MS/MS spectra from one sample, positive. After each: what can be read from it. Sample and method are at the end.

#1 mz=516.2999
480.2784=100 "C26H42NO5S+ (loss of 2 H2O)"; 462.2646=48; 159.0932=26; 126.0217=21 "C2H8NO3S+";
481.2832=17; 463.2699=17; 159.1178=16 "C12H15+"; 306.1580=15;
498.2903=13 "C26H44NO6S+ (loss of H2O)"; 334.1519=13
Call: Ion C26H46NO7S+, likely [M+H]+ of C26H45NO7S; structure open. Likely class: Steroids and steroid derivatives. (p = 0.72). Retention 4.0 min.
Candidates for C26H45NO7S [M+H]+, with the chance of each: taurohyocholic acid, CC(CCC(=O)NCCS(=O)(=O)O)C1CCC2C3C(O)C(O)C4CC(O)CCC4(C)C3CCC12C: 0.14; CC(CCC(=O)NCCS(=O)(=O)O)C1CCC2C3(O)CCC4CC(O)CCC4(C)C3CC(O)C12C: 0.07; something else: 0.79

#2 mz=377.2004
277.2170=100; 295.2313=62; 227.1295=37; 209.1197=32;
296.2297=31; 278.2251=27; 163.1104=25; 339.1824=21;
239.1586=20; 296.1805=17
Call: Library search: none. No confident formula. Retention 4.0 min.

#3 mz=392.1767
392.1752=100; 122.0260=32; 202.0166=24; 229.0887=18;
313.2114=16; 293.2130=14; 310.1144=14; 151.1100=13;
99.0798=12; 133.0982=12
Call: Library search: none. No confident formula. Retention 4.0 min.

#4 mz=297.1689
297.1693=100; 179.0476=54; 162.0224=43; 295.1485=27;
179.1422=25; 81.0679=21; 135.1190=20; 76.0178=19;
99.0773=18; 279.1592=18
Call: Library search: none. No confident formula. Precursor loses H2O to 279.1592. Retention 4.0 min.

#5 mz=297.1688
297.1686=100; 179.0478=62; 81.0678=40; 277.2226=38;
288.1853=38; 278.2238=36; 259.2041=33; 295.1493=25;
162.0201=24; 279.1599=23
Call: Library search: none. No confident formula. Retention 4.0 min.

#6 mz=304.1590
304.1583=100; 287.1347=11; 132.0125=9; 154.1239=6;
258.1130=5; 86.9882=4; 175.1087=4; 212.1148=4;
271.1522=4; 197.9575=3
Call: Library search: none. No confident formula. Retention 4.0 min.

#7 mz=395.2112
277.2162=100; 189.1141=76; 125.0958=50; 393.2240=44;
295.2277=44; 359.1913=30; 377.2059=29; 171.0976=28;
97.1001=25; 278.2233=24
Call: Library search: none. No confident formula. Fragments with one fitting formula: 97.1001 C7H13+. Retention 4.0 min.

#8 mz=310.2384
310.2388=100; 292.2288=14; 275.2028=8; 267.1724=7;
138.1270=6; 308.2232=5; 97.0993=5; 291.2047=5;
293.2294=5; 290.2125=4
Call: The ion is C18H32NO3+. Retention 4.0 min.

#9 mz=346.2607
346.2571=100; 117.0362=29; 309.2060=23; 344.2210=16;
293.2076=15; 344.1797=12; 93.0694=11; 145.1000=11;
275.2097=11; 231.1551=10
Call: Tentative composition C18H36NO5+. This scan alone may not settle the call. Retention 4.1 min.

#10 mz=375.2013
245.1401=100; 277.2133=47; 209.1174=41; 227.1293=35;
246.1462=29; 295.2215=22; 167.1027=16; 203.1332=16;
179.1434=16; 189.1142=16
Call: Tentative composition C18H31O8+. This scan alone may not settle the call. Retention 4.1 min.

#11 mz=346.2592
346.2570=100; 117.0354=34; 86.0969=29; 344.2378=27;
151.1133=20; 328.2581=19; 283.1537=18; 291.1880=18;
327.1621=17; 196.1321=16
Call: Tentative composition C18H36NO5+. This scan alone may not settle the call. Much of the strong signal is not assigned to this ion. Retention 4.1 min.

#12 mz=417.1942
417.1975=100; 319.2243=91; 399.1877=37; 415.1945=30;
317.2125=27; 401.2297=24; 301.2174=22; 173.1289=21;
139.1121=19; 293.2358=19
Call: Tentative composition C20H33O7S+. This scan alone may not settle the call. Retention 4.1 min.

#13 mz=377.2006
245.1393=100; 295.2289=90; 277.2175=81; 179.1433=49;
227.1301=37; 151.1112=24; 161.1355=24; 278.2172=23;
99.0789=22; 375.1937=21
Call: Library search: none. No confident formula. Retention 4.1 min.

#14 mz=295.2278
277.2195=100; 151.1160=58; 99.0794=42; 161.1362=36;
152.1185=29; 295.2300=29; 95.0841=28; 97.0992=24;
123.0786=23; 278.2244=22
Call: The ion is C18H31O3+. Much of the strong signal is not assigned to this ion. Retention 4.1 min.

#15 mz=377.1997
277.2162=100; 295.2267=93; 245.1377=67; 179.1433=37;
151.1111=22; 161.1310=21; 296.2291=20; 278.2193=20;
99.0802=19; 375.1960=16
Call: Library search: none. No confident formula. Retention 4.1 min.

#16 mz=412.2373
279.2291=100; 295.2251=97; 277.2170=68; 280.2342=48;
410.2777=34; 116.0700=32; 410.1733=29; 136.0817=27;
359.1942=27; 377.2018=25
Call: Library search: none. No confident formula. Fragments with one fitting formula: 116.0700 C5H10NO2+. Retention 4.1 min.

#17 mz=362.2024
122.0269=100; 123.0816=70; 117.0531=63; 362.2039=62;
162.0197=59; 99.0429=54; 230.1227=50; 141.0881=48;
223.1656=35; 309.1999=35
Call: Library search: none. No confident formula. Retention 4.1 min.

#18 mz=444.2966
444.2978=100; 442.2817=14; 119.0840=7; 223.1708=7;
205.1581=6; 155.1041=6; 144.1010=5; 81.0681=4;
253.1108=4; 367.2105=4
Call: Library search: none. No confident formula. Retention 4.2 min.

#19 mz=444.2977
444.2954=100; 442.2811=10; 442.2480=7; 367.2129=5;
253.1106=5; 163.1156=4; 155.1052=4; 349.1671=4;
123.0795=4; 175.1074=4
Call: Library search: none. No confident formula. Retention 4.2 min.

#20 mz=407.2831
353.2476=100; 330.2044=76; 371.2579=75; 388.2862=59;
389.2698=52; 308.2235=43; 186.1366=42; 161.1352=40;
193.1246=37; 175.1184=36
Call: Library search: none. No confident formula. Precursor loses H2O to 389.2698. Retention 4.2 min.

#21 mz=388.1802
308.2235=100 "C18H30NO3+ (loss of SO3)"; 386.2701=33; 290.2125=25 "C18H28NO2+ (loss of H2O4S)"; 309.2260=14;
369.2408=13; 133.0986=12; 371.2394=10; 197.1335=10 "C15H17+ (loss of C3H13NO6S)";
262.2185=10; 355.2611=9
Call: Tentative composition C18H30NO6S+. (p = 0.59). Retention 4.2 min.

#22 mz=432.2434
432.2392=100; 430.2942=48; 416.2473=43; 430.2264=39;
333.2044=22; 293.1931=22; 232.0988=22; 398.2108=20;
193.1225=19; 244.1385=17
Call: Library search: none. No confident formula. Retention 4.2 min.

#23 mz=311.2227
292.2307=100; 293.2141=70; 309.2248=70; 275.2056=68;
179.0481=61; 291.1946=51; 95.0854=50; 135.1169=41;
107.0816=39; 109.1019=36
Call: Ion C18H31O4+, likely [M+H]+ of C18H30O4; structure open. Retention 4.2 min.

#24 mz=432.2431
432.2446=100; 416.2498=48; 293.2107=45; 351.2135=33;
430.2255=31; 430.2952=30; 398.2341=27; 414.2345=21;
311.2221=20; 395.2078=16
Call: Tentative composition C21H38NO6S+. This spectrum alone may not be enough to confirm it. Retention 4.2 min.

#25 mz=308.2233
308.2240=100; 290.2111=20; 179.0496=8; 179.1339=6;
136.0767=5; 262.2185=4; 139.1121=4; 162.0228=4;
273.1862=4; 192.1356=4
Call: Ion C18H30NO3+, likely [M+H]+ of C18H29NO3; structure open. Retention 4.2 min.

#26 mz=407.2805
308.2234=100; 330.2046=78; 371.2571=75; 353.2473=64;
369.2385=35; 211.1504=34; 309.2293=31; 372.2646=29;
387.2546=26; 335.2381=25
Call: The ion is C24H39O5+. Much of the strong signal is not assigned to this ion. Retention 4.3 min.

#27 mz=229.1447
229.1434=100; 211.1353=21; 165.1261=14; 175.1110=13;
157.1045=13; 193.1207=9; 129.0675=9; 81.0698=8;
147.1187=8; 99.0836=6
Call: Tentative composition C12H21O4+. Retention 4.3 min.

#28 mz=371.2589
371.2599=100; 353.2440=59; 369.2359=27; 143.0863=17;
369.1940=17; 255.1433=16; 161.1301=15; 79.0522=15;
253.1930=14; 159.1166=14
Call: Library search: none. No confident formula. Fragments with one fitting formula: 159.1166 C12H15+, 143.0863 C11H11+. Retention 4.3 min.

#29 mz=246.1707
229.1447=100 "C12H21O4+ (loss of NH3)"; 230.1439=29; 211.1360=25; 165.1303=22;
175.1151=13; 147.1163=11 "C11H15+ (loss of CH9NO4)"; 157.1016=7 "C12H13+ (loss of H11NO4)"; 123.0832=7;
212.1295=6 "C11H18NO3+ (loss of CH6O)"; 133.1018=6 "C10H13+ (loss of C2H11NO4)"
Call: Tentative composition C12H24NO4+. This scan alone may not settle the call. (p = 0.90). Retention 4.3 min.

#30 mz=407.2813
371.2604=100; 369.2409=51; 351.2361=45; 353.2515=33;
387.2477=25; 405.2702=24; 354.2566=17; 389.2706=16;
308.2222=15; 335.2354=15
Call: The ion is C24H39O5+. Retention 4.3 min.

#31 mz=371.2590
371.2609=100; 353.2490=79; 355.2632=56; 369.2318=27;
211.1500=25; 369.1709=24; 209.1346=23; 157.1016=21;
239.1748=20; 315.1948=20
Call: The ion is C24H35O3+. Possibly formed in the source. Retention 4.3 min.

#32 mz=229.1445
229.1439=100 "precursor"; 147.1180=20 "C11H15+ (loss of CH6O4)"; 211.1343=14 "C12H19O3+ (loss of H2O)"; 165.1285=12 "C11H17O+ (loss of CH2O2 + H2O)";
193.1243=4; 175.1131=4; 81.0688=3; 123.1168=2 "C9H15+ (loss of C3H6O4)";
182.1125=2; 198.1470=2
Call: Ion C12H21O4+, likely [M+H]+ of C12H20O4; structure open. (p = 0.71). Retention 4.3 min.

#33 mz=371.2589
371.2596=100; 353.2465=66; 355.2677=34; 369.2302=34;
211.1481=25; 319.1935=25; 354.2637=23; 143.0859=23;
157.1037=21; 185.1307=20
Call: The ion is C24H35O3+. Retention 4.3 min.

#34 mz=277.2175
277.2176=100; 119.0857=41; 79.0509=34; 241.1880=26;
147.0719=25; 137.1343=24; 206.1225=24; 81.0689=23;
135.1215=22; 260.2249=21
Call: Tentative composition C18H29O2+. Much of the strong signal is not assigned to this ion. Retention 4.3 min.

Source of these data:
Source: Mus musculus
MS platform: maXis
Sample metadata: strain: C57Bl/6; health: obese no IgA; extract: ethanol-water (9:1); time: 11 months; material: feces; method: reverse phase C18, ESI positive, maXis Impact HD; antibiotics: none; treatment: high-fat diet; genotype: Iga knockout
Data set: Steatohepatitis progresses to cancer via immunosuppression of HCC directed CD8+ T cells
